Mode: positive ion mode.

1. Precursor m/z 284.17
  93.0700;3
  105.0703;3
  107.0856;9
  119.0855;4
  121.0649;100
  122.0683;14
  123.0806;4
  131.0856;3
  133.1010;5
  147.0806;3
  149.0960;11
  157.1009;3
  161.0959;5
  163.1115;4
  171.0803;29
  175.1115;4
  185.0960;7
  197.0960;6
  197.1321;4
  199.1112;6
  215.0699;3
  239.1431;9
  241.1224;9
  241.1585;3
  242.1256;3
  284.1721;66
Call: No formula scored well. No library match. It comes off at 239 s.

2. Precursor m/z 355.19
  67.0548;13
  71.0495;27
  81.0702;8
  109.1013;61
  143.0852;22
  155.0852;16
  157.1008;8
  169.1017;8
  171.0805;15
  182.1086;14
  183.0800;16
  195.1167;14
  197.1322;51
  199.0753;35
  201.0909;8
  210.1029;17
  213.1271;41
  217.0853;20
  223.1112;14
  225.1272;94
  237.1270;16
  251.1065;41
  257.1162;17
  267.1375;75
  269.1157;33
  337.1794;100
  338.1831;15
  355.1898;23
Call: Small ions: 169.1017 C13H13+, 109.1013 C8H13+, 81.0702 C6H9+, 71.0495 C4H7O+, 67.0548 C5H7+. No formula scored well. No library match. It comes off at 238 s.

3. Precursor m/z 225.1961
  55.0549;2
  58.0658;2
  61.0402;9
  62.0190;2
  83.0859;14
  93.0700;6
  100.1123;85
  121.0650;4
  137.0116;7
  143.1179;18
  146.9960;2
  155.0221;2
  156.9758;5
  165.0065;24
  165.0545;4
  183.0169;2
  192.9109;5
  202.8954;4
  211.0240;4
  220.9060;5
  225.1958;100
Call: Small ions: 143.1179 C7H15N2O+, 100.1123 C6H14N+, 93.0700 C7H9+, 83.0859 C6H11+. No formula scored well. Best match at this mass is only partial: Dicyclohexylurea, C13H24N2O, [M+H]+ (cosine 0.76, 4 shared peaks). It comes off at 240 s.

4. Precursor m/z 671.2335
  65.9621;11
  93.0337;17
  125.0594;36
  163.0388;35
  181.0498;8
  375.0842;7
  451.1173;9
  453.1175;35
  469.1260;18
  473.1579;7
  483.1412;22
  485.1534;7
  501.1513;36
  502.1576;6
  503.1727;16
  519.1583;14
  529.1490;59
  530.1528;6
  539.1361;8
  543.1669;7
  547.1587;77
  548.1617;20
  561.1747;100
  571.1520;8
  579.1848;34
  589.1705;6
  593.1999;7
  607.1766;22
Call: Small ions: 125.0594 C7H9O2+, 93.0337 C6H5O+. No formula scored well. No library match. It comes off at 246 s.

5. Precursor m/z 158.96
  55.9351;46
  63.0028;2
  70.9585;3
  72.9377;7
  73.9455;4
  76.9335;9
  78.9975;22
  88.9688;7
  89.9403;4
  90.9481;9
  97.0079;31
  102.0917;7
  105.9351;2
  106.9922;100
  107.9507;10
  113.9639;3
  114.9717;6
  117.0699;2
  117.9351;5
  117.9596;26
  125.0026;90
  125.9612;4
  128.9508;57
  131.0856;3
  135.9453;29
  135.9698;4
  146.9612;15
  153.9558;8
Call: Probably not a sample metabolite as such: calcium adduct ion, CaC4H2NO2Na+. Confidence 0.69. It comes off at 248 s.

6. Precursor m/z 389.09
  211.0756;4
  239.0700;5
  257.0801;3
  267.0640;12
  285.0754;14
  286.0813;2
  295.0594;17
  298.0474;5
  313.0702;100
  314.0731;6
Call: Reads as metal adduct ion. Confidence 0.77. It comes off at 244 s.

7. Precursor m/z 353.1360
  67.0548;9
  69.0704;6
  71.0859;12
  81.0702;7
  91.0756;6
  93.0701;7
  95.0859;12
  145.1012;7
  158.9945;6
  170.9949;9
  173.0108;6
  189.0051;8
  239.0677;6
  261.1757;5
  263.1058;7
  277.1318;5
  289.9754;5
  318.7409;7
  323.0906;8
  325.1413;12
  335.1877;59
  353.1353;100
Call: Small ions: 145.1012 C11H13+, 95.0859 C7H11+, 93.0701 C7H9+, 91.0756 C4H11O2+, 81.0702 C6H9+, 71.0859 C5H11+, 69.0704 C5H9+, 67.0548 C5H7+. No formula scored well. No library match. It comes off at 242 s.

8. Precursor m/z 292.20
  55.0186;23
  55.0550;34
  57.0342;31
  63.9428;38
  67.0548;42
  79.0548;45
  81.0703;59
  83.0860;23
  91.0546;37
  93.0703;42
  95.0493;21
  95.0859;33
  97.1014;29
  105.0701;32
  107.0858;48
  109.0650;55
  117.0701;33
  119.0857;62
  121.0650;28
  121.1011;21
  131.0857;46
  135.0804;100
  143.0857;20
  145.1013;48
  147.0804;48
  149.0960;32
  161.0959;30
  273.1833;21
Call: Ion formula probably C18H27O3+. The selected precursor is its M+1 isotope peak. Confidence 0.52. It comes off at 242 s.

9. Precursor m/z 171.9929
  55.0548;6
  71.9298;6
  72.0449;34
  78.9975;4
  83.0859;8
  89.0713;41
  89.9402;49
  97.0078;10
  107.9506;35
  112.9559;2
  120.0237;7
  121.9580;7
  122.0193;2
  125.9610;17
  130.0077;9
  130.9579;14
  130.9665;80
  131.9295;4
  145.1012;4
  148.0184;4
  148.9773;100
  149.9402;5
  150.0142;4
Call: Reads as inorganic or metal-containing ion. Confidence 0.80. It comes off at 241 s.

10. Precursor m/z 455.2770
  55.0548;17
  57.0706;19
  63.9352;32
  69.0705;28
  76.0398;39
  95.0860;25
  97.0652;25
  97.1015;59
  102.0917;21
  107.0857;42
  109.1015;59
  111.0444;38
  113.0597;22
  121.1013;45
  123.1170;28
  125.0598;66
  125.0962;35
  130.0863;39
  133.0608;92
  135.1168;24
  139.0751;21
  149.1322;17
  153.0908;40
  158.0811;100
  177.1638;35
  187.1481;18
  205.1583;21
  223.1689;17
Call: Small ions: 158.0811 C7H12NO3+, 135.1168 C10H15+, 130.0863 C6H12NO2+, 125.0962 C8H13O+, 125.0598 C7H9O2+, 123.1170 C9H15+, 121.1013 C9H13+, 113.0597 C6H9O2+, 111.0444 C6H7O2+, 109.1015 C8H13+, 107.0857 C8H11+, 102.0917 C5H12NO+, 97.1015 C7H13+, 97.0652 C6H9O+, 95.0860 C7H11+, 76.0398 C2H6NO2+, 69.0705 C5H9+, 55.0548 C4H7+. No formula scored well. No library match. It comes off at 244 s.

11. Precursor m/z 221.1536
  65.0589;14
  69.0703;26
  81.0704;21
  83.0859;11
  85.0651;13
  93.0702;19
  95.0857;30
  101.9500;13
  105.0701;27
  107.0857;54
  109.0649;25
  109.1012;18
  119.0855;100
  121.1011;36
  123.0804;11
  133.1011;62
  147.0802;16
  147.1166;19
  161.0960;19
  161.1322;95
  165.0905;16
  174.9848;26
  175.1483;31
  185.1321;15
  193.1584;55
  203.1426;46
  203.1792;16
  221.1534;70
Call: Small ions: 161.0960 C11H13O+, 147.0802 C10H11O+, 133.1011 C10H13+, 123.0804 C8H11O+, 121.1011 C9H13+, 119.0855 C9H11+, 109.1012 C8H13+, 109.0649 C7H9O+, 107.0857 C8H11+, 105.0701 C8H9+, 95.0857 C7H11+, 93.0702 C7H9+, 85.0651 C5H9O+, 83.0859 C6H11+, 81.0704 C6H9+, 69.0703 C5H9+. No formula scored well. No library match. It comes off at 239 s.

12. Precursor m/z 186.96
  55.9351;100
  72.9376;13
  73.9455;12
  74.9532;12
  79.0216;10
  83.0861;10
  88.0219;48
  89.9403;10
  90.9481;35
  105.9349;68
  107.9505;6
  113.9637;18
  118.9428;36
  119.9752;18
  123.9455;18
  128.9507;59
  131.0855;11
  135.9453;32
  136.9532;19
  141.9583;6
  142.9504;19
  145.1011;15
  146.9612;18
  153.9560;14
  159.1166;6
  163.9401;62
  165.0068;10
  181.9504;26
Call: Reads as inorganic or metal-containing ion. Confidence 0.80. It comes off at 245 s.

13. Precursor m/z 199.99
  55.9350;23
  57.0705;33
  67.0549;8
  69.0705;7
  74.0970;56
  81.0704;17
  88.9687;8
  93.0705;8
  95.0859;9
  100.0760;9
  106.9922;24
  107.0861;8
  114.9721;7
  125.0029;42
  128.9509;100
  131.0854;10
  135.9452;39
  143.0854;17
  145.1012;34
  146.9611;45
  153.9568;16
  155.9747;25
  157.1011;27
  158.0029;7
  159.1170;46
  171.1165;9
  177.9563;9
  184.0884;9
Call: Probably not a sample metabolite as such: iron adduct ion, FeC4H13O3Cl+. Confidence 0.94. It comes off at 246 s.

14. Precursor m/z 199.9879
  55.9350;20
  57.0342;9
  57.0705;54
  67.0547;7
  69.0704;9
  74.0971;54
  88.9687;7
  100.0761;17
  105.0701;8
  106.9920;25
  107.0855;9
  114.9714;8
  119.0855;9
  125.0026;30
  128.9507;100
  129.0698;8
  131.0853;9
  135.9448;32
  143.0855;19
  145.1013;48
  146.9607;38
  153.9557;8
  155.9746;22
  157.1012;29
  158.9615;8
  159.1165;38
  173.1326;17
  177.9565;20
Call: Probably not a sample metabolite as such: iron adduct ion, FeC5H8N2O3+. Confidence 0.96. It comes off at 241 s.

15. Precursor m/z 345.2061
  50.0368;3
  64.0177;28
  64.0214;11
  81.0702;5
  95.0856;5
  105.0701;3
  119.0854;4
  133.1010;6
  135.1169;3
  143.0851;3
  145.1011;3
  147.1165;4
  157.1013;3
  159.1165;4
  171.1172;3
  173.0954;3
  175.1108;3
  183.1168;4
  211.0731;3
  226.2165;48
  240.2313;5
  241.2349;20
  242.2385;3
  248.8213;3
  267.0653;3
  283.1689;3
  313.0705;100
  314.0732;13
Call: Small ions: 133.1010 C10H13+, 95.0856 C7H11+, 81.0702 C6H9+. No formula scored well. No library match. It comes off at 244 s.

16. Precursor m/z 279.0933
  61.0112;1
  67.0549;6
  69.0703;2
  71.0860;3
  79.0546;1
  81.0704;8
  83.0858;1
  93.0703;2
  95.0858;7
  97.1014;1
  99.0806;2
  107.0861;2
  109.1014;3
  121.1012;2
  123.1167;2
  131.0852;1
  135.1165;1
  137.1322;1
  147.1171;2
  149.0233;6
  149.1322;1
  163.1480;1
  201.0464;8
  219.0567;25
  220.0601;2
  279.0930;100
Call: Small ions: 99.0806 C6H11O+, 71.0860 C5H11+, 69.0703 C5H9+, 67.0549 C5H7+. No formula scored well. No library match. It comes off at 238 s.

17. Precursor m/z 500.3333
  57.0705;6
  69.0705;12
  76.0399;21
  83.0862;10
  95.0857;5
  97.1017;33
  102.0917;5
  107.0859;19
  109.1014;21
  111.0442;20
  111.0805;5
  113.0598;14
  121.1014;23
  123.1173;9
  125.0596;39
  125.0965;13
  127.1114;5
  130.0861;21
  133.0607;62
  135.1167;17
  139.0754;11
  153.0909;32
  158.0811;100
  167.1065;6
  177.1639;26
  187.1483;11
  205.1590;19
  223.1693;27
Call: Small ions: 158.0811 C7H12NO3+, 135.1167 C10H15+, 130.0861 C6H12NO2+, 125.0965 C8H13O+, 125.0596 C7H9O2+, 123.1173 C9H15+, 121.1014 C9H13+, 113.0598 C6H9O2+, 111.0442 C6H7O2+, 109.1014 C8H13+, 107.0859 C8H11+, 102.0917 C5H12NO+, 97.1017 C7H13+, 83.0862 C6H11+, 76.0399 C2H6NO2+, 69.0705 C5H9+, 57.0705 C4H9+. No formula scored well. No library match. It comes off at 244 s.

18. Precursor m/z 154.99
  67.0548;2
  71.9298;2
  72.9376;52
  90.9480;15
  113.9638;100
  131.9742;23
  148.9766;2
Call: Reads as inorganic or metal-containing ion. Confidence 0.80. It comes off at 237 s.

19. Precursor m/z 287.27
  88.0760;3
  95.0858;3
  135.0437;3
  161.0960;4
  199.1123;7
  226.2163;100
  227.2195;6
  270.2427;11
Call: No formula scored well. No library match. It comes off at 247 s.

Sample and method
Source: Euphorbiaceae
Mass spectrometer: Q-Exactive Plus
Preparation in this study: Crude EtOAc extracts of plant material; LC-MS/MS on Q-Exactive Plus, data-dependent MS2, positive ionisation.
Method: Q-Exactive Plus, ddMS2, positive mode
Setting: New Caledonia
Extract: ethyl acetate
Material: plant crude extract
Study: New Caledonian Euphorbiaceae part2
Accession: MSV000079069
